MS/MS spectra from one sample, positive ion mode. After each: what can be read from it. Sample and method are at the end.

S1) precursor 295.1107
Large [50-100%]: 247.108 [C13H15N2O3+]. Medium [15-50%]: 107.049 [C7H7O+],231.112 [C13H15N2O2+]. Small [0-15%]: 70.040,85.040 [C3H5N2O+],113.035 [C4H5N2O2+],136.076 [C8H10NO+],141.065 [C6H9N2O2+],146.061 [C9H8NO+],191.079,202.087 [C12H12NO2+],219.112 [C12H15N2O2+],225.043.
Which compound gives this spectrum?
Likely CSCCC1NC(=O)C(Cc2ccc(O)cc2)NC1=O or a close isomer (C14H18N2O3S, [M+H]+). Class: Carboxylic acids and derivatives. (p = 0.76). It comes off at 99 s.
Ranked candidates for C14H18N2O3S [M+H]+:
  CSCCC1NC(=O)C(Cc2ccc(O)cc2)NC1=O 0.76
  something else 0.24

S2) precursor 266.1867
Large [50-100%]: 221.164 [C13H21N2O+]. Medium [15-50%]: 178.123 [C11H16NO+]. Small [0-15%]: 86.097,108.081 [C7H10N+],136.075 [C8H10NO+],193.170 [C12H21N2+],203.153,223.143,224.817,224.841,249.159,266.185 [C14H24N3O2+ precursor].
What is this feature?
Tentative composition C14H24N3O2+. (p = 0.82). It comes off at 98 s.

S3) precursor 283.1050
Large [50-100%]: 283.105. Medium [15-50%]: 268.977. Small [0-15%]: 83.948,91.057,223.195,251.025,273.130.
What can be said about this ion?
Ion formula C14H16N2NaO3+; adduct and structure open. This ion alone may not settle the call. It comes off at 88 s.

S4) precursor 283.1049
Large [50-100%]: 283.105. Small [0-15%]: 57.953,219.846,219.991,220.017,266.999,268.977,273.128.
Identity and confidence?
Ion formula C14H16N2NaO3+; adduct and structure open. This ion alone may not settle the call. It comes off at 93 s.

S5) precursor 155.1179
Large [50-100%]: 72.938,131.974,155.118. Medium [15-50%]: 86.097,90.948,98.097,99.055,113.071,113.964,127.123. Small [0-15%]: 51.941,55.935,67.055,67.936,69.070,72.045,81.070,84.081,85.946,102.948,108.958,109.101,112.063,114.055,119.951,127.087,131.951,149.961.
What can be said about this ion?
Ion formula C8H15N2O+; adduct and structure open. A better scan would help confirm this. It comes off at 100 s.

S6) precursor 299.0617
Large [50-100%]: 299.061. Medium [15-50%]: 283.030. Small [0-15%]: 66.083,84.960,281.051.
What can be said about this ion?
Reads as metal adduct ion. A better scan would help confirm this. (p = 0.73). It comes off at 85 s.

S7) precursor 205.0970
Large [50-100%]: 120.081 [C8H10N+]. Medium [15-50%]: 132.081 [C9H10N+]. Small [0-15%]: 82.029,91.055 [C7H7+],103.055 [C8H7+],114.043,131.049 [C9H7O+],148.076 [C9H10NO+],160.076 [C10H10NO+],177.102 [C10H13N2O+],205.097 [C11H13N2O2+ precursor].
Best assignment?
[M+H]+ of C11H12N2O2; a weak lead is O=C1CNC(=O)C(Cc2ccccc2)N1 or something close to it. Class: Carboxylic acids and derivatives. (p = 0.58). It comes off at 86 s.
Ranked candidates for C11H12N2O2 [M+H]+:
  O=C1CNC(=O)C(Cc2ccccc2)N1 0.58
  something else 0.42

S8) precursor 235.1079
Large [50-100%]: 120.081 [C8H10N+]. Medium [15-50%]: 60.045 [C2H6NO+],162.091 [C10H12NO+],207.113 [C11H15N2O2+],235.107 [C12H15N2O3+ precursor]. Small [0-15%]: 57.071 [C4H9+],67.070,70.029,70.066,87.056 [C3H7N2O+],89.902,91.054 [C7H7+],114.043,144.053,144.081 [C10H10N+],160.076 [C10H10NO+],179.107 [C11H15O2+],189.103,224.806,224.828.
What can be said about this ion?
[M+H]+ of C12H14N2O3; a weak lead is CYCLO(-PHE-SER), O=C1NC(Cc2ccccc2)C(=O)NC1CO or something close to it. Class: Carboxylic acids and derivatives. (p = 0.61). It comes off at 91 s.
Ranked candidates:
  CYCLO(-PHE-SER), O=C1NC(Cc2ccccc2)C(=O)NC1CO as [M+H]+ 0.61
  Ser-phe, NC(CO)C(=O)NC(Cc1ccccc1)C(=O)O as [M+H-H2O]+ 0.06
  something else 0.33

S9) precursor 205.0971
Large [50-100%]: 120.081 [C8H10N+]. Medium [15-50%]: 132.080 [C9H10N+],205.097 [C11H13N2O2+ precursor]. Small [0-15%]: 91.054 [C7H7+],103.054 [C8H7+],114.042,131.049 [C9H7O+],131.059,139.982,148.075 [C9H10NO+],160.076 [C10H10NO+],177.102 [C10H13N2O+],180.012,194.944.
Which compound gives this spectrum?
[M+H]+ of C11H12N2O2; a weak lead is O=C1CNC(=O)C(Cc2ccccc2)N1 or something close to it. Class: Carboxylic acids and derivatives. (p = 0.58). It comes off at 81 s.
Ranked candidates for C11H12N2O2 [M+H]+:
  O=C1CNC(=O)C(Cc2ccccc2)N1 0.58
  something else 0.42

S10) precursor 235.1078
Large [50-100%]: 120.081 [C8H10N+]. Medium [15-50%]: 60.045 [C2H6NO+],91.055 [C7H7+],162.091 [C10H12NO+],207.112 [C11H15N2O2+],235.108 [C12H15N2O3+ precursor]. Small [0-15%]: 57.070 [C4H9+],70.065,87.056 [C3H7N2O+],90.962,108.056,144.080 [C10H10N+],160.075 [C10H10NO+],172.075,179.106 [C11H15O2+],187.086 [C11H11N2O+].
Annotation?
[M+H]+ of C12H14N2O3; a weak lead is CYCLO(-PHE-SER), O=C1NC(Cc2ccccc2)C(=O)NC1CO or something close to it. Class: Carboxylic acids and derivatives. (p = 0.62). It comes off at 86 s.
Ranked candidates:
  CYCLO(-PHE-SER), O=C1NC(Cc2ccccc2)C(=O)NC1CO as [M+H]+ 0.62
  Ser-phe, NC(CO)C(=O)NC(Cc1ccccc1)C(=O)O as [M+H-H2O]+ 0.06
  something else 0.32

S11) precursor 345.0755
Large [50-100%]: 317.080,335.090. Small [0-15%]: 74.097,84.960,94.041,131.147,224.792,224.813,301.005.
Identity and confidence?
Tentative composition C21H13O5+. Much of the strong signal is not assigned to this ion. It comes off at 82 s.

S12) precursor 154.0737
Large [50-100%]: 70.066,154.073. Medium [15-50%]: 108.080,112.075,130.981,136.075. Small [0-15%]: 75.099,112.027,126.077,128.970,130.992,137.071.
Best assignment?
Losses from the precursor: C3H6 to 112.027. Small ions: 137.071 C7H9N2O+, 112.075 C6H10NO+, 108.080 C7H10N+. It comes off at 87 s.

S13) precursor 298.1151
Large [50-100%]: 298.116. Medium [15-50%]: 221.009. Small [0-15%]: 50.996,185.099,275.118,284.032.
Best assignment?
Tentative composition C14H17N3NaO3+. This ion alone may not settle the call. It comes off at 98 s.

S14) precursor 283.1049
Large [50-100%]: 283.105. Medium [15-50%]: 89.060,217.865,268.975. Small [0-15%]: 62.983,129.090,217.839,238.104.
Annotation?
Ion formula C14H16N2NaO3+; adduct and structure open. This ion alone may not settle the call. It comes off at 99 s.

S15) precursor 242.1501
Large [50-100%]: 86.097 [C5H12N+],197.128 [C10H17N2O2+]. Medium [15-50%]: 84.045 [C4H6NO+],225.123 [C11H17N2O3+]. Small [0-15%]: 79.869,129.066 [C5H9N2O2+],139.014,141.065 [C6H9N2O2+],159.076 [C6H11N2O3+],170.054,224.803,224.827.
Identity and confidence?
[M+H]+ of C11H19N3O3; a weak lead is CC(C)CC1NC(=O)C(CCC(N)=O)NC1=O or something close to it. Class: Carboxylic acids and derivatives. (p = 0.62). It comes off at 86 s.
Ranked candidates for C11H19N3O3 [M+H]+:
  CC(C)CC1NC(=O)C(CCC(N)=O)NC1=O 0.62
  3-(5-butan-2-yl-3,6-dioxopiperazin-2-yl)propanamide, CCC(C)C1NC(=O)C(CCC(N)=O)NC1=O (in silico) 0.03
  something else 0.35

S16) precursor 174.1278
Large [50-100%]: 174.128 [C12H16N+ precursor]. Medium [15-50%]: 132.081 [C9H10N+]. Small [0-15%]: 57.034,88.022,93.058 [C6H7N+•],118.065 [C8H8N+],131.071,145.089 [C10H11N+•],146.060,146.081,159.105 [C11H13N+•].
What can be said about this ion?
[M+H]+ of C12H15N, probably 2,2,4-Trimethyl-1,2-dihydroquinoline, CC1=CC(C)(C)Nc2ccccc21. (p = 0.75). It comes off at 84 s.
Ranked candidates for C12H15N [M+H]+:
  2,2,4-Trimethyl-1,2-dihydroquinoline, CC1=CC(C)(C)Nc2ccccc21 0.75
  something else 0.25

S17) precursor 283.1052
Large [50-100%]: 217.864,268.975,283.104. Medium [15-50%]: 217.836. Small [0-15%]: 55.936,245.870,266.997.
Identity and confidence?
Ion formula C14H16N2NaO3+; adduct and structure open. This ion alone may not settle the call. Much of the strong signal is not assigned to this ion. It comes off at 83 s.

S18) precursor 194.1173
Large [50-100%]: 135.044 [C8H7O2+],194.117 [C11H16NO2+ precursor]. Medium [15-50%]: 58.066 [C3H8N+],121.065 [C8H9O+],141.970,170.972. Small [0-15%]: 62.943,82.933,107.049 [C7H7O+],147.956,152.070 [C8H10NO2+].
Best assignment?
Tentatively (4-carboxyphenyl)methyl-trimethylazanium, C[N+](C)(C)Cc1ccc(C(=O)O)cc1 (C11H16NO2, [M]+). (p = 0.54). It comes off at 98 s.
Ranked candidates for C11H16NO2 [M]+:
  (4-carboxyphenyl)methyl-trimethylazanium, C[N+](C)(C)Cc1ccc(C(=O)O)cc1 0.54
  (3-carboxyphenyl)methyl-trimethylazanium, C[N+](C)(C)Cc1cccc(C(=O)O)c1 0.06
  something else 0.40

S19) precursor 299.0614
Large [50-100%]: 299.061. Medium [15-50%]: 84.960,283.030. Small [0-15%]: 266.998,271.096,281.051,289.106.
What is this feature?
Reads as metal adduct ion. A better scan would help confirm this. (p = 0.73). It comes off at 91 s.

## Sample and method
Source: Escherichia coli
Mass spectrometer: Q Exactive HF
Preparation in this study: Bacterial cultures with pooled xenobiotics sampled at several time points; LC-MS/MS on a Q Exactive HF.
Time: time point 5
Method: Q Exactive HF
Data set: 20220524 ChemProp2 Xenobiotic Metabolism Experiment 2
